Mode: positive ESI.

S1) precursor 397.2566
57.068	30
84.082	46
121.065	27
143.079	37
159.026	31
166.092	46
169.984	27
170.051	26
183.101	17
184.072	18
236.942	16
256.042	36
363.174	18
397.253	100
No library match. No formula scored well. Fragments with one fitting formula: 121.065 C8H9O+, 84.082 C5H10N+. Often a marker: 84.082 (lysine or pipecolate immonium); isomers are possible. Retention 3.3 min.

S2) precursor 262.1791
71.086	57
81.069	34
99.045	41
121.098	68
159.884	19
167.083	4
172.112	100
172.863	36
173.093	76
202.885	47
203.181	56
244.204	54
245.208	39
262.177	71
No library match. No formula scored well. Fragments with one fitting formula: 172.112 C12H14N+, 99.045 C5H7O2+, 71.086 C5H11+. Retention 3.4 min.

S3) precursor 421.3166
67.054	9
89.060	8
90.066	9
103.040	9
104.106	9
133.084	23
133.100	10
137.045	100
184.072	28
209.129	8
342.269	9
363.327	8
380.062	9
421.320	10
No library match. No formula scored well. Fragments with one fitting formula: 104.106 C5H14NO+, 89.060 C4H9O2+, 67.054 C5H7+. Retention 3.4 min.

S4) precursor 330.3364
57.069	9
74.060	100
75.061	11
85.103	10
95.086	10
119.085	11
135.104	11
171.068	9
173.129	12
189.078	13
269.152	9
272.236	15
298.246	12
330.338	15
Tentative composition C20H44NO2+. Retention 3.5 min.
Annotated peaks: 57.069 C4H9+; 74.060 C3H8NO+; 95.086 C7H11+; 330.338 C20H44NO2+ (precursor)

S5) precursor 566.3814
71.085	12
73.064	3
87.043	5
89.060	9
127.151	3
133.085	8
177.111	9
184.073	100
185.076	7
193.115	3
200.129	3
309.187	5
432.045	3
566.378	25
Tentative composition C28H57NO8P+. Class: Glycerophospholipids. Retention 3.9 min.
Annotated peaks: 71.085 C5H11+; 87.043 C4H7O2+; 566.378 C28H57NO8P+ (precursor)

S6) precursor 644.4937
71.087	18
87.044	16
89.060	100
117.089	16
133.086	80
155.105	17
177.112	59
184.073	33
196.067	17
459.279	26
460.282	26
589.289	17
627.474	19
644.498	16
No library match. No formula scored well. Fragments with one fitting formula: 89.060 C4H9O2+, 87.044 C4H7O2+. Often a marker: 89.060 (polyethylene glycol unit); isomers are possible. Retention 4.3 min.

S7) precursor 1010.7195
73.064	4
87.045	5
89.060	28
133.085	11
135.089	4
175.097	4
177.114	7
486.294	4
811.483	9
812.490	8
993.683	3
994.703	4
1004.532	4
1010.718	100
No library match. No formula scored well. Fragments with one fitting formula: 89.060 C4H9O2+, 87.045 C4H7O2+. Often a marker: 89.060 (polyethylene glycol unit); isomers are possible. Retention 4.8 min.

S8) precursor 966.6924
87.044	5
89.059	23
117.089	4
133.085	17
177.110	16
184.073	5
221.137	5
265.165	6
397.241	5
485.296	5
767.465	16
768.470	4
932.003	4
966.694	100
Tentative composition C47H100NO18+. Retention 4.8 min.
Chance of each structure for C47H96O18 [M+NH4]+: CCCCCCCCCCCCCOCCOCCOCCOCCOCCOCCOCCOCCOCCOCCOCCOCCOCCOCCOCCOCCOCCO (0.19); CC(C)CCCCCCCCCCOCCOCCOCCOCCOCCOCCOCCOCCOCCOCCOCCOCCOCCOCCOCCOCCOCCO (0.09); other (0.72)
Annotated peaks: 87.044 C4H7O2+; 89.059 C4H9O2+; 133.085 C6H13O3+; 265.165 C12H25O6+; 397.241 C18H37O9+; 485.296 C22H45O11+; 767.465 C34H71O18+ (C13H29N lost); 966.694 C47H100NO18+ (precursor)

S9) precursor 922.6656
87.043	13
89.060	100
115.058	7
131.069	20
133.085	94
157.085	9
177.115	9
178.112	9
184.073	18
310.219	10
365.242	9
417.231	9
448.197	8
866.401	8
Likely formula C45H92O17 ([M+NH4]+, ion C45H96NO17+). Class: Organooxygen compounds. This scan alone may not settle the call. Retention 4.9 min.
Chance of each structure for C45H92O17 [M+NH4]+: CCCCCCCCCCCCCOCCOCCOCCOCCOCCOCCOCCOCCOCCOCCOCCOCCOCCOCCOCCOCCO (0.30); other (0.70)
Annotated peaks: 89.060 C4H9O2+; 133.085 C6H13O3+; 417.231 C17H37O11+

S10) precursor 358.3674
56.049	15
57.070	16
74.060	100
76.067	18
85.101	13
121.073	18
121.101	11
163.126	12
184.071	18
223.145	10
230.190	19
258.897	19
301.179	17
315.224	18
Tentative composition C22H48NO2+. Retention 4.9 min.
Chance of each structure for C22H44O2 [M+NH4]+: behenic-acid, CCCCCCCCCCCCCCCCCCCCCC(=O)O (0.16); other (0.84)
Annotated peaks: 56.049 C3H6N+; 57.070 C4H9+; 74.060 C3H8NO+; 85.101 C6H13+; 121.101 C9H13+

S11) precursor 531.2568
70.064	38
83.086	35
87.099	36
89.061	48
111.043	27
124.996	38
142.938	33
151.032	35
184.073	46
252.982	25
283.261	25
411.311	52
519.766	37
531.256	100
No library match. No formula scored well. Fragments with one fitting formula: 70.064 C4H8N+. Often a marker: 70.064 (proline immonium); isomers are possible. Retention 4.9 min.

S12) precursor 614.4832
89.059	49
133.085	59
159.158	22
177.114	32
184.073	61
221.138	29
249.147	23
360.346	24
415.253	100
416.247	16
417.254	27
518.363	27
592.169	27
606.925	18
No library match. No formula scored well. Fragments with one fitting formula: 89.059 C4H9O2+. Often a marker: 89.059 (polyethylene glycol unit); isomers are possible. Retention 5.3 min.

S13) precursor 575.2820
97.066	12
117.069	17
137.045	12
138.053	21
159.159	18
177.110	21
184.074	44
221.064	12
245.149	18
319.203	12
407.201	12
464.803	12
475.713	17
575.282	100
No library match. No formula scored well. Fragments with one fitting formula: 117.069 C9H9+, 97.066 C6H9O+. Retention 5.3 min.

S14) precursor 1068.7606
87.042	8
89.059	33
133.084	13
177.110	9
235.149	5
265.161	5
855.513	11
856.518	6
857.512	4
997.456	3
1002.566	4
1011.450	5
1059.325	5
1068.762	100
Tentative composition C52H110NO20+. This scan alone may not settle the call. Retention 5.4 min.

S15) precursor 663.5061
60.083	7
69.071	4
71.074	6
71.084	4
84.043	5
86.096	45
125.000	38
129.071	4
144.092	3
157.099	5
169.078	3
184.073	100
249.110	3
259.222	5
A weak lead: SM 30:1;O3, C35H71N2O7P, [M+H]+. This ion alone may not settle the call. Retention 5.6 min.
Annotated peaks: 69.071 C5H9+; 86.096 C5H12N+; 125.000 C2H6O4P+

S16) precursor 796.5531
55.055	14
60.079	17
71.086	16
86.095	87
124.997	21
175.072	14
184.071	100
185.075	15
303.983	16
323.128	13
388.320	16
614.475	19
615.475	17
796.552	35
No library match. No formula scored well. Fragments with one fitting formula: 86.095 C5H12N+, 71.086 C5H11+, 55.055 C4H7+. Retention 5.6 min.

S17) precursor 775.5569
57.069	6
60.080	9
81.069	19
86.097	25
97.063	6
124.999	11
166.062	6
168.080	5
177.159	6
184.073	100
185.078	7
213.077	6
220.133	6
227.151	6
Tentative composition C41H80N2O9P+. Retention 5.8 min.
Annotated peaks: 57.069 C4H9+; 60.080 C3H10N+; 81.069 C6H9+; 86.097 C5H12N+; 166.062 C5H13NO3P+; 177.159 C8H21N2O2+; 213.077 C10H13O5+; 220.133 C13H18NO2+; 227.151 C8H24N2O3P+

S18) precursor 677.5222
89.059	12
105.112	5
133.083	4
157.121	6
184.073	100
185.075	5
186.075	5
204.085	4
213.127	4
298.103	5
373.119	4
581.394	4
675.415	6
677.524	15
Tentative composition C36H74N2O7P+. Class: Glycerophospholipids. Retention 6.2 min.
Annotated peaks: 213.127 C15H17O+; 677.524 C36H74N2O7P+ (precursor)

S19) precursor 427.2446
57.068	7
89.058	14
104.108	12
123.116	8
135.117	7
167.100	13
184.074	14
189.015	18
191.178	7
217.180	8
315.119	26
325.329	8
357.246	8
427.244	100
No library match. No formula scored well. Fragments with one fitting formula: 135.117 C10H15+, 104.108 C5H14NO+. Often a marker: 104.108 (choline); isomers are possible. Retention 6.3 min.

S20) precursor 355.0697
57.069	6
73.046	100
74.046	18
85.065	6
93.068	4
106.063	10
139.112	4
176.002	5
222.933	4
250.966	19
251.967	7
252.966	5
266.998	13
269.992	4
Reads as siloxane background ion. Retention 6.4 min.

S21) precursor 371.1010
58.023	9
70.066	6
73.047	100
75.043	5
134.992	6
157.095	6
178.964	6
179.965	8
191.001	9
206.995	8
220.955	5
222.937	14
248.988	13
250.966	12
Reads as siloxane background ion. Retention 6.4 min.

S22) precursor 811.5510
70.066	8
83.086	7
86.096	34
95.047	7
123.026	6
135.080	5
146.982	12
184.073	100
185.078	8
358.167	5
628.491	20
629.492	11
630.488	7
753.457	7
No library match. No formula scored well. Fragments with one fitting formula: 86.096 C5H12N+, 83.086 C6H11+. Retention 6.5 min.

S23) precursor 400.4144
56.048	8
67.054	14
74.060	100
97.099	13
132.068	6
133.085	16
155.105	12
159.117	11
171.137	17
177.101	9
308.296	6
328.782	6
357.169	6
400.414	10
Tentative composition C25H54NO2+. This scan alone may not settle the call. Retention 6.5 min.
Chance of each structure for C25H50O2 [M+NH4]+: Pentacosanoic acid, CCCCCCCCCCCCCCCCCCCCCCCCC(=O)O (0.30); Stearyl heptanoate, CCCCCCCCCCCCCCCCCCOC(=O)CCCCCC (0.04); Methyl tetracosanoate, CCCCCCCCCCCCCCCCCCCCCCCC(=O)OC (0.03); other (0.63)
Annotated peaks: 67.054 C5H7+; 74.060 C3H8NO+; 171.137 C10H19O2+; 400.414 C25H54NO2+ (precursor)

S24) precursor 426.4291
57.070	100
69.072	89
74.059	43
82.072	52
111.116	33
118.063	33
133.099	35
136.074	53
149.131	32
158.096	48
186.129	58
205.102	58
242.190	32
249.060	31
Tentative composition C27H56NO2+. This scan alone may not settle the call. Retention 6.6 min.

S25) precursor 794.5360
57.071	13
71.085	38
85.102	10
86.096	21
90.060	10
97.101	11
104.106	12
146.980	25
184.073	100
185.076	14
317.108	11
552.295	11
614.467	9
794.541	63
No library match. No formula scored well. Fragments with one fitting formula: 97.101 C7H13+, 86.096 C5H12N+, 71.085 C5H11+, 57.071 C4H9+. Retention 6.6 min.

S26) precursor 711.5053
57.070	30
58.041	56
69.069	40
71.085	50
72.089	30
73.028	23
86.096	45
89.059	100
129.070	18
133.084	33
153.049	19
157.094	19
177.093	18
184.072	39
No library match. No formula scored well. Fragments with one fitting formula: 129.070 C10H9+, 89.059 C4H9O2+, 86.096 C5H12N+, 73.028 C3H5O2+, 71.085 C5H11+, 69.069 C5H9+, 57.070 C4H9+. Often a marker: 89.059 (polyethylene glycol unit); isomers are possible. Retention 6.7 min.

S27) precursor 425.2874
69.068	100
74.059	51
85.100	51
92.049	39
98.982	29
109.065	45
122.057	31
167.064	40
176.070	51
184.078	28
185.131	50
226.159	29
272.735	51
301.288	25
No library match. No formula scored well. Fragments with one fitting formula: 109.065 C7H9O+, 92.049 C6H6N+, 85.100 C6H13+. Retention 6.7 min.

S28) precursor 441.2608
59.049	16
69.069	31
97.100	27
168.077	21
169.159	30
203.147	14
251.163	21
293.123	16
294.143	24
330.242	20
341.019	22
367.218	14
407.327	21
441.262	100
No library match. No formula scored well. Fragments with one fitting formula: 169.159 C11H21O+, 59.049 C3H7O+. Retention 6.8 min.

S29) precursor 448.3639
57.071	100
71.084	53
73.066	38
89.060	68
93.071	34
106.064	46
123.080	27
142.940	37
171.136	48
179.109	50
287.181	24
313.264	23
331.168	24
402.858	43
Tentative composition C24H50NO6+. Retention 6.8 min.

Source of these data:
Sample origin: Tunicata
Instrument: 6545 Q-TOF LC/MS
Preparation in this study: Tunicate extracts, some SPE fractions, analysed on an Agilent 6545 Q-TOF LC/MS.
Method: Agilent 6545 Q-TOF LC/MS
Material: tunicate
Project: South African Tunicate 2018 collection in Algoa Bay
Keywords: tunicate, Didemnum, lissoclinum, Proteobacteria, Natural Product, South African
